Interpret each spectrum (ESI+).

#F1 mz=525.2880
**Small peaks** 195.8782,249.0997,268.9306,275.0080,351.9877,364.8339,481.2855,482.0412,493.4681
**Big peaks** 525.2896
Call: Composition C22H46NaO12+; not identified further. This ion alone may not settle the call. Eluted at 3.1 min.

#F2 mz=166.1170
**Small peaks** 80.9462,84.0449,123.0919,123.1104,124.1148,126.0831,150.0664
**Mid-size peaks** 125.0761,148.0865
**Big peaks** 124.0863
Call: Ion formula probably C8H13N4+. What was isolated is the M+1 isotope of that ion. Confidence 0.51. Eluted at 9.6 min.

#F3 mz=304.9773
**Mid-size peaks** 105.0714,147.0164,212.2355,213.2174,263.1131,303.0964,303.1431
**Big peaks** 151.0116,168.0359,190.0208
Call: Formula: undetermined. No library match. Eluted at 10.4 min.

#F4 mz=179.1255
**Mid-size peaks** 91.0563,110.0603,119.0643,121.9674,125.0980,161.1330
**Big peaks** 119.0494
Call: Ion formula probably C11H16NO+. What was isolated is the M+1 isotope of that ion. Eluted at 9.6 min.

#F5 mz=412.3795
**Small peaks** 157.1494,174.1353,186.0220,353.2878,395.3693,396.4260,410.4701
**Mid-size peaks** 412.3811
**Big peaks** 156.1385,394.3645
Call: Ion formula probably C25H50NO3+. Confidence 0.78. Eluted at 7.6 min.
Fragment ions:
  156.1385: C9H18NO+
  394.3645: C25H48NO2+ (H2O lost)
  412.3811: C25H50NO3+ precursor

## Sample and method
Acquired on: maXis
Study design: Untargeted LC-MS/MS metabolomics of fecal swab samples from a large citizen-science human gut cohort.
Run type: blank
Dataset: AmericanGut3K dataset
MassIVE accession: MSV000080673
